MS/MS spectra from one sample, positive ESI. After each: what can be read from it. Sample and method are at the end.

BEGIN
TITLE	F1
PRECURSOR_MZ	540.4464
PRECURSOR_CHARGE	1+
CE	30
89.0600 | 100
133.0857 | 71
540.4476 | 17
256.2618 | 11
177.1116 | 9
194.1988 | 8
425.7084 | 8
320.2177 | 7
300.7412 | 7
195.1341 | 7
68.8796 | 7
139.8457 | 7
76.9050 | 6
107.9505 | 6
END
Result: Tentative composition C28H62NO8+. This spectrum alone may not be enough to confirm it. Elutes at 17.8 min.
Candidates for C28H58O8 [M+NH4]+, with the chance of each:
  Poly THF n7, OCCCCOCCCCOCCCCOCCCCOCCCCOCCCCOCCCCO, p=14%
  something else, p=86%

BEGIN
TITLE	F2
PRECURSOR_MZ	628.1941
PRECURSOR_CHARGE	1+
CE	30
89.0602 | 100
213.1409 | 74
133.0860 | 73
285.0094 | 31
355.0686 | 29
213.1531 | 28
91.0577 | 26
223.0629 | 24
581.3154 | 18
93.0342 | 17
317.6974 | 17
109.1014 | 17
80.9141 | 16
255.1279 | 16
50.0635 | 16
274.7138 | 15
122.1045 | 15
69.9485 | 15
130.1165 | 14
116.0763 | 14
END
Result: Small ions: 133.0860 C6H13O3+, 109.1014 C8H13+, 89.0602 C4H9O2+. The spectrum may be mixed. Elutes at 17.7 min.

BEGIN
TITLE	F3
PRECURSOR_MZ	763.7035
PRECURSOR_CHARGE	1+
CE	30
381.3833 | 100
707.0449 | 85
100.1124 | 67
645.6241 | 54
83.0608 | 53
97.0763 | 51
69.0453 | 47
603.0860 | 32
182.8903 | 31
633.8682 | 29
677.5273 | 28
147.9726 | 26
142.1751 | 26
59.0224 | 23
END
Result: Small ions: 100.1124 C6H14N+, 97.0763 C5H9N2+, 83.0608 C4H7N2+, 69.0453 C3H5N2+. Elutes at 17.8 min.

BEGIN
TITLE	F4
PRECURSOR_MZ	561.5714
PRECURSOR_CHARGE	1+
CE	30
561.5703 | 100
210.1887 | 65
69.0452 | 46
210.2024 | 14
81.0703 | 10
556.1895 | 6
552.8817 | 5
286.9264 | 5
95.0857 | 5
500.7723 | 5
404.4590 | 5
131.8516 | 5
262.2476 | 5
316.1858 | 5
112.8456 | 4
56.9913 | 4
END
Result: Small ions: 95.0857 C7H11+, 81.0703 C6H9+, 69.0452 C3H5N2+. Elutes at 17.8 min.

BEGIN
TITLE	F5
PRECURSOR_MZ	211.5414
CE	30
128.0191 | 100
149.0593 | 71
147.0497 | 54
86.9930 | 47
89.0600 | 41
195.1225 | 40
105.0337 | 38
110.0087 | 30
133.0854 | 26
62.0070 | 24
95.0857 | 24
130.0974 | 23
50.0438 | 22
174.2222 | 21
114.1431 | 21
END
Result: Unknown. The spectrum may be mixed. Elutes at 17.9 min.

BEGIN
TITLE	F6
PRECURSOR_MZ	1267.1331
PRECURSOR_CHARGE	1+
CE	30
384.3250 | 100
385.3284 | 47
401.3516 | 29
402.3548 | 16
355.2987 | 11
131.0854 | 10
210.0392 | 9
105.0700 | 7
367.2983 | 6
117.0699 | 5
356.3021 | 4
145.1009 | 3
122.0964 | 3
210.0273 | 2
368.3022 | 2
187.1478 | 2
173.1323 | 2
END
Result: Small ions: 131.0854 C10H11+, 117.0699 C9H9+, 105.0700 C8H9+. The spectrum may be mixed. Elutes at 17.8 min.

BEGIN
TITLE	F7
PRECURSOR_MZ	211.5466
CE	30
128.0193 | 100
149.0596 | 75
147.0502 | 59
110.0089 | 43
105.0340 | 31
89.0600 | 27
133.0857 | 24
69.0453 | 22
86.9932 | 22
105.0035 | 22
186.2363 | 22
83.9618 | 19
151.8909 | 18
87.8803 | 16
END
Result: No confident match or formula. The spectrum may be mixed. Elutes at 17.9 min.

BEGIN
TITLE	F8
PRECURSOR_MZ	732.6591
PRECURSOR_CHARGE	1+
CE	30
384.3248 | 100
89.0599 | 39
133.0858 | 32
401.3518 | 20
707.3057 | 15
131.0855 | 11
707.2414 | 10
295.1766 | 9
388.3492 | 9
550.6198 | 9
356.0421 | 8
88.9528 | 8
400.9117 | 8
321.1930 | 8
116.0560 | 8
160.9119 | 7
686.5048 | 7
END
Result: Small ions: 133.0858 C6H13O3+, 131.0855 C10H11+, 89.0599 C4H9O2+. Elutes at 17.8 min.

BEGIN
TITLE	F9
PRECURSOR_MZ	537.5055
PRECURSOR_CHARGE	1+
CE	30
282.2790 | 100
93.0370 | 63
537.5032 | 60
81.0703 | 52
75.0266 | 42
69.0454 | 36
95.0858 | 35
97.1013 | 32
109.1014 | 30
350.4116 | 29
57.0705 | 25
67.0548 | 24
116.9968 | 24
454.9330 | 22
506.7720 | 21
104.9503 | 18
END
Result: Small ions: 109.1014 C8H13+, 97.1013 C7H13+, 95.0858 C7H11+, 81.0703 C6H9+. Elutes at 17.7 min.

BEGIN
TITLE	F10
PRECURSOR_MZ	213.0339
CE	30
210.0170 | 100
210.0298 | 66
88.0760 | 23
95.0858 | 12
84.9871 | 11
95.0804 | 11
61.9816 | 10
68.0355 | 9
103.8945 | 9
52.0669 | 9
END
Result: No confident match or formula. The spectrum may be mixed. Elutes at 17.9 min.

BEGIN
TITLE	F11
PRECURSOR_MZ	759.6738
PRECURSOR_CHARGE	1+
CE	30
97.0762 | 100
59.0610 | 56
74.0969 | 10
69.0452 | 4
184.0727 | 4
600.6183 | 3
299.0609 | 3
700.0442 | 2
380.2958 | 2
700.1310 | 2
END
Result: Small ions: 97.0762 C5H9N2+, 74.0969 C4H12N+. The spectrum may be mixed. Elutes at 17.8 min.

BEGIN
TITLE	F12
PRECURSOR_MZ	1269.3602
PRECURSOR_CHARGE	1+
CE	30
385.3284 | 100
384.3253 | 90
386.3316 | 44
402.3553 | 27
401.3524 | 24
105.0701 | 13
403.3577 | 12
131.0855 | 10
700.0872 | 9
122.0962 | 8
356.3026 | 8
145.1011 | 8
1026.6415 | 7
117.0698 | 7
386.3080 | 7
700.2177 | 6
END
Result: Small ions: 145.1011 C11H13+, 131.0855 C10H11+, 122.0962 C8H12N+, 117.0698 C9H9+, 105.0701 C8H9+. Elutes at 17.8 min.

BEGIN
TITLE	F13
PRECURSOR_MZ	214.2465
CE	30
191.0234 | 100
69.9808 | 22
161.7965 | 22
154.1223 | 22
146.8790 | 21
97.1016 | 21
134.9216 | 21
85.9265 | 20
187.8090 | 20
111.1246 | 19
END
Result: No confident match or formula. Elutes at 17.8 min.

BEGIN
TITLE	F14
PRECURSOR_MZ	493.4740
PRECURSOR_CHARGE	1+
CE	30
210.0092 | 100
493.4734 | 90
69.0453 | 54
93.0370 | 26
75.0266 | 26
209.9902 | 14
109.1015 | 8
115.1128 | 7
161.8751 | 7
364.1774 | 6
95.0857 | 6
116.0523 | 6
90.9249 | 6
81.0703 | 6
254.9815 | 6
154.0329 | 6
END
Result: Small ions: 109.1015 C8H13+, 95.0857 C7H11+, 81.0703 C6H9+, 69.0453 C3H5N2+. Elutes at 17.7 min.

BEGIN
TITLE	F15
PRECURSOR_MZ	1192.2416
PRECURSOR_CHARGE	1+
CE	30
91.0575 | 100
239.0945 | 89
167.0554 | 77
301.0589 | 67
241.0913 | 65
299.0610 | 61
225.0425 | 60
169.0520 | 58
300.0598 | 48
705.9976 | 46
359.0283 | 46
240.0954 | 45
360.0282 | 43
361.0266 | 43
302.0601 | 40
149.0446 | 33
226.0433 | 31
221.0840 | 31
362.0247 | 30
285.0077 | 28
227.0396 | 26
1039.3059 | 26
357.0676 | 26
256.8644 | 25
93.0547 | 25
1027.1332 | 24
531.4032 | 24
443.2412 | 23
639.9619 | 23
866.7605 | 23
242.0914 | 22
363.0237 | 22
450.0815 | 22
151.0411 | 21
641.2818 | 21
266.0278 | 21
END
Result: Small ions: 149.0446 C5H9O5+, 93.0547 C3H9O3+. Elutes at 17.8 min.

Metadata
Mass spectrometer: Thermo Q Exactive HF-X Orbitrap
Sample metadata: method: reversed phase C30, polarity switching; run type: pooled QC; chromatography: Reversed phase; Thermo Accucore C30 (150 x 2.1 mm, 2.6 µm); sec fraction: QC Pool; sample source: Plasma VLDL Fraction; material: Blood (plasma)
Dataset: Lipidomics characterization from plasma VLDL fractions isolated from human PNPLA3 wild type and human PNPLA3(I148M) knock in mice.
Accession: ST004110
